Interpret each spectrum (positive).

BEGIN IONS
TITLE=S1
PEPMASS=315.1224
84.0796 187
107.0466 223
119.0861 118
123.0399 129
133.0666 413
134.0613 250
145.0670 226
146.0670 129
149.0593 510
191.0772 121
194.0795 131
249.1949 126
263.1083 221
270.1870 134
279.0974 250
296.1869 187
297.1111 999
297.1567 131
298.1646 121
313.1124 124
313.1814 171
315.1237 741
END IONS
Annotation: Neutral losses: H2O to 297.1111. Low-mass fragments fit 119.0861 C9H11+. Retention 3.5 min.

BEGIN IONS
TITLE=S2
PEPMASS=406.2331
112.1139 90
116.0688 94
127.0836 72
147.0793 67
165.0897 76
166.0853 67 C9H12NO2+
169.1326 407 C9H17N2O+
197.1274 168
207.1080 69
213.1594 999 C11H21N2O2+
214.1647 130
215.1408 65
241.1545 763 C12H21N2O3+
265.1427 73 C15H21O4+
280.1725 80
288.1379 95 C20H18NO+
351.1871 84
357.1373 72
362.2072 84 C19H28N3O4+ (C2H4O lost)
388.2244 81 C21H30N3O4+ (H2O lost)
404.2129 116
406.2381 362 C21H32N3O5+ (precursor)
END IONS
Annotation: C21H32N3O5+; most likely C21H31N3O5 as [M+H]+. No structure assigned. Class: Carboxylic acids and derivatives. Estimated probability 0.72. Retention 3.5 min.

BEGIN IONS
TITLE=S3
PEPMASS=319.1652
133.0638 279 C9H9O+
134.0627 200
135.0772 87 C4H11N2O3+
148.0760 788 C9H10NO+
166.0859 999 C9H12NO2+
167.0882 96
176.0696 100 C10H10NO2+
194.0815 675 C10H12NO3+
195.0891 141 C10H13NO3+•
230.1185 100 C14H16NO2+ (C3H7NO2 lost)
258.1114 259
273.1585 155
274.1628 100
281.1201 126
286.1087 135
291.1712 267 C16H23N2O3+ (CO lost)
299.1263 184
301.1536 690 C17H21N2O3+ (H2O lost)
302.1573 206
304.1173 377
317.2155 117
319.1670 800 C17H23N2O4+ (precursor)
END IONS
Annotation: C17H23N2O4+; most likely C17H22N2O4 as [M+H]+. No structure assigned. Estimated probability 0.89. Retention 3.6 min.

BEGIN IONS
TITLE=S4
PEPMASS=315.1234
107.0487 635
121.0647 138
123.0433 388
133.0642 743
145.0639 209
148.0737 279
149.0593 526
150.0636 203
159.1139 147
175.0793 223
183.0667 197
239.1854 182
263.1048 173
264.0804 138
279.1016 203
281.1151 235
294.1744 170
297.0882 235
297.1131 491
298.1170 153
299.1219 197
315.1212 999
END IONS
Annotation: Tentative composition C18H19O5+. Retention 3.6 min.

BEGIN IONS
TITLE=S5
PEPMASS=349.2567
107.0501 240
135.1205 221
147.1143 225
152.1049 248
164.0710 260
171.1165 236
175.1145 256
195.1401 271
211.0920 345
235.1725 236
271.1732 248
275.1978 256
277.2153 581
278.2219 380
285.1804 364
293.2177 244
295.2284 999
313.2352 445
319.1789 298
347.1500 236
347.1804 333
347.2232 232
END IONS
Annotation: Tentative composition C18H37O6+. This scan alone may not settle the call. Much of the strong signal is not assigned to this ion. Retention 3.6 min.

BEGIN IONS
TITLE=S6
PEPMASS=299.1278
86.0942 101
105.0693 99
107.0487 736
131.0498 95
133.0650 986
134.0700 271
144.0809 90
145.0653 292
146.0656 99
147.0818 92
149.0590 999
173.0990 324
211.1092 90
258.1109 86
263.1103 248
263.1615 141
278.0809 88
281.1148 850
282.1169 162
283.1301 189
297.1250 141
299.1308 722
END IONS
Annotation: Low-mass fragments fit 144.0809 C10H10N+, 107.0487 C7H7O+, 105.0693 C8H9+. Retention 3.6 min.

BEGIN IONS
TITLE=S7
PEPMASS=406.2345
86.0968 216 C5H12N+
116.0716 80
119.0865 63 C9H11+
121.1009 61 C9H13+
126.1263 77
127.0833 63
147.0766 70 C5H11N2O3+
169.1302 201
197.1285 196 C10H17N2O2+
213.1597 999 C11H21N2O2+
214.1627 243
241.1552 659 C12H21N2O3+
242.1560 102
253.1953 61 C19H25+
265.1530 89
313.1642 67
345.1196 62
369.2367 72
388.2075 81
394.9983 63
404.2299 142
406.2391 468
END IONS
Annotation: C21H32N3O5+; most likely C21H31N3O5 as [M+H]+. No structure assigned. This scan alone may not settle the call. Estimated probability 0.74. Retention 3.6 min.

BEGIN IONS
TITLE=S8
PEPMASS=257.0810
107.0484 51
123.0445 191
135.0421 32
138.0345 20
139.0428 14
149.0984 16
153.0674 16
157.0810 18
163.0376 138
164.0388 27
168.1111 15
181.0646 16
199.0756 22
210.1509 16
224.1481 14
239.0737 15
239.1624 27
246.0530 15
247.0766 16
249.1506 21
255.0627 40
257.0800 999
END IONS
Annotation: [M+H]+ of C15H12O4; a weak lead is Dihydrodaidzein, O=C1c2ccc(O)cc2OCC1c1ccc(O)cc1 or something close to it. Retention 3.6 min.

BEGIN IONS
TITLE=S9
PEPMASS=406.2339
86.0962 205 C5H12N+
112.1121 99 C7H14N+
121.1008 108 C9H13+
132.0792 116
137.0963 118 C9H13O+
166.0885 91
169.1334 336 C9H17N2O+
173.0934 119
197.1302 154
213.1589 999 C11H21N2O2+
223.0965 89 C12H15O4+
239.0420 102
241.1543 794 C12H21N2O3+
279.1758 125
297.1712 89
311.2084 93
363.3299 91
371.2490 89
376.1618 119
404.1869 190
404.2231 110
406.2336 705 C21H32N3O5+ (precursor)
END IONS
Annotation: C21H32N3O5+; most likely C21H31N3O5 as [M+H]+. No structure assigned. Class: Carboxylic acids and derivatives. Estimated probability 0.80. Retention 3.6 min.

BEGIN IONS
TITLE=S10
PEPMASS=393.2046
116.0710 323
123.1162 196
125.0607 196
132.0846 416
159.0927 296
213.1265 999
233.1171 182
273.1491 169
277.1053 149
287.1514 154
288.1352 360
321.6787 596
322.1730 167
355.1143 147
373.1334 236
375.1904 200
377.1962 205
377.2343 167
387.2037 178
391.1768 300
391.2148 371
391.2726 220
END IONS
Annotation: Low-mass fragments fit 116.0710 C5H10NO2+. Retention 3.6 min.

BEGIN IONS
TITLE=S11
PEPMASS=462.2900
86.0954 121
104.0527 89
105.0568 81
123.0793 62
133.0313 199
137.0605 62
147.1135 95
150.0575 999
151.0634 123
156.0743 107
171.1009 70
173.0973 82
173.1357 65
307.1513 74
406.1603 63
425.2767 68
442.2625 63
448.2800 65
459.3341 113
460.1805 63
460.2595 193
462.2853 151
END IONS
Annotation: Unknown. Retention 3.6 min.

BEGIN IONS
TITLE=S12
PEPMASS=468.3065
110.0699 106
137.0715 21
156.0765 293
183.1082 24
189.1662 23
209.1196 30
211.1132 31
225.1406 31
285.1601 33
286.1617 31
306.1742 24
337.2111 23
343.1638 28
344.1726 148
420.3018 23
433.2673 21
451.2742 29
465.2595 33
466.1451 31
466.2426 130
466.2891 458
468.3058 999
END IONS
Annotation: Tentative composition C24H42N3O6+. Retention 3.6 min.

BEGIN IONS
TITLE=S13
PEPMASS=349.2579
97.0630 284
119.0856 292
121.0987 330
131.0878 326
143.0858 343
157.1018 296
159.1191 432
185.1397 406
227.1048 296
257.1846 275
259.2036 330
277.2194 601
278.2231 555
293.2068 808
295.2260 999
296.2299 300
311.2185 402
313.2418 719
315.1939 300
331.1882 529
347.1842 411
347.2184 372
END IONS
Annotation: Tentative composition C18H37O6+. Much of the strong signal is not assigned to this ion. Retention 3.6 min.

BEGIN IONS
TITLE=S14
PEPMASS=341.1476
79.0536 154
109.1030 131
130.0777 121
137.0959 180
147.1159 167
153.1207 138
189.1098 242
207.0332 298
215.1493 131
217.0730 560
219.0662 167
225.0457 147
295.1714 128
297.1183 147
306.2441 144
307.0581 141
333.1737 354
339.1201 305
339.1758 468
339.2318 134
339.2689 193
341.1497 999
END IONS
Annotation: Low-mass fragments fit 137.0959 C9H13O+, 79.0536 C6H7+. Retention 3.7 min.

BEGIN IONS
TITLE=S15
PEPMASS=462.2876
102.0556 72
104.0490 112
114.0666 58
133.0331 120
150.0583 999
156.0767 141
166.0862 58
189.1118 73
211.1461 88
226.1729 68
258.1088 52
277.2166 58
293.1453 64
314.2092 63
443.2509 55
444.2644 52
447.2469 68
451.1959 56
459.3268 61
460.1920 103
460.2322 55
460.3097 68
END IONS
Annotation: Low-mass fragments fit 156.0767 C6H10N3O2+, 104.0490 C7H6N+. Retention 3.7 min.

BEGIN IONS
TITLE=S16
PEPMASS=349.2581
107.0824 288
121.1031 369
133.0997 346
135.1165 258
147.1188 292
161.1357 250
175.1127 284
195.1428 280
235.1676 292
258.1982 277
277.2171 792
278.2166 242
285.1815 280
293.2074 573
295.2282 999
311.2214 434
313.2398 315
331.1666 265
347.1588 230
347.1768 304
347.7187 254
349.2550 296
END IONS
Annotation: Tentative composition C18H37O6+. Much of the strong signal is not assigned to this ion. Retention 3.7 min.

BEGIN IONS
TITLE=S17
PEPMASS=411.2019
86.0971 72
181.0131 211 C8H5O5+
189.0552 74 C11H9O3+
193.0491 89 C10H9O4+
207.0640 91
217.0436 80
235.0597 935 C12H11O5+
235.1421 83
236.0648 135
237.1591 83
275.1274 98 C16H19O4+
291.1236 999 C16H19O5+
309.1335 81 C16H21O6+
357.1693 134 C21H25O5+ (3 H2O lost)
375.1836 249
378.2028 83
393.1910 264 C21H29O7+ (H2O lost)
393.2727 87
401.2289 73
404.7155 81
409.1560 77
409.2220 320
END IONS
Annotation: Tentative composition C21H31O8+. Estimated probability 0.60. Retention 3.7 min.

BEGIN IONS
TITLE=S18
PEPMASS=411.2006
116.0730 89
119.0877 77
143.0850 72 C11H11+
177.0535 82
181.0105 126
217.0494 89 C12H9O4+
219.1102 111
235.0592 999 C12H11O5+
236.0649 157
237.0808 77
275.1214 160
291.1219 829 C16H19O5+
292.1226 150
293.1854 118
331.1603 111
357.2528 77
375.1785 105
393.2747 173
396.1516 73
409.1673 72
409.2186 226
411.1948 174
END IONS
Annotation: C21H31O8+; most likely C21H30O8 as [M+H]+. No structure assigned. This scan alone may not settle the call. Estimated probability 0.71. Retention 3.7 min.

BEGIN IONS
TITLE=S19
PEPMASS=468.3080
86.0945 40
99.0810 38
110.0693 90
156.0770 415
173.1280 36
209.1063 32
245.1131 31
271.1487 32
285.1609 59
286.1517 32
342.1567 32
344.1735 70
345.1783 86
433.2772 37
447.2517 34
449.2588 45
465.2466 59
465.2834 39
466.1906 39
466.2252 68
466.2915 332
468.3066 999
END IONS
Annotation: Tentative composition C24H42N3O6+. This scan alone may not settle the call. Retention 3.7 min.

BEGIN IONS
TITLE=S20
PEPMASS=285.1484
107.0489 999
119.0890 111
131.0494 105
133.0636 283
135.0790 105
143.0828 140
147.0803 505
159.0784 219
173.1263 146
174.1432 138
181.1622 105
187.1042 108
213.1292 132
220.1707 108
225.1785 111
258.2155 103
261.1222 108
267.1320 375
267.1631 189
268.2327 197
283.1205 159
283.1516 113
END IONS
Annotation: Ion formula C18H21O3+; adduct and structure open. Retention 3.7 min.

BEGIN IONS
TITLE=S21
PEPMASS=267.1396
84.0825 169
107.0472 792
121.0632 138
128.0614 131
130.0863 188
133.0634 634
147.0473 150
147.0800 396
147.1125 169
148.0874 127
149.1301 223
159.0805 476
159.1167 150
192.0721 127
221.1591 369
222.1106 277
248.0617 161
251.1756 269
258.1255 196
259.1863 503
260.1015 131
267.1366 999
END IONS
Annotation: Low-mass fragments fit 159.1167 C12H15+. Retention 3.7 min.

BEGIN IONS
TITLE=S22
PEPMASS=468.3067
110.0707 107 C5H8N3+
156.0777 331
157.0779 21
187.1486 25 C14H19+
199.1472 20 C15H19+
231.0678 20
253.1361 20
265.1192 25
301.1945 20
344.1670 27
345.1796 47
351.1792 20 C19H27O6+
405.2805 22
422.3023 42 C23H40N3O4+ (CH2O2 lost)
448.2958 21
449.2484 26
450.2013 25
450.2451 23
450.3056 22
466.2046 33
466.2932 328
468.3079 999 C24H42N3O6+ (precursor)
END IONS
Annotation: Tentative composition C24H42N3O6+. Class: Carboxylic acids and derivatives. Estimated probability 0.83. Retention 3.7 min.

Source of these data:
Organism: Mus musculus
Instrument: maXis
Study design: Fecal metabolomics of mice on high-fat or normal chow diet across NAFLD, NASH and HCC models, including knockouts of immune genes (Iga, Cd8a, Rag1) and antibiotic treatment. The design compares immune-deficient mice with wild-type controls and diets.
Strain: FVB
Material: feces
Extract: ethanol-water (9:1)
Method: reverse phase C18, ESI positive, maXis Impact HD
Antibiotics: none
Treatment: normal chow diet
Time: 4 months
Health: no IgA
Project: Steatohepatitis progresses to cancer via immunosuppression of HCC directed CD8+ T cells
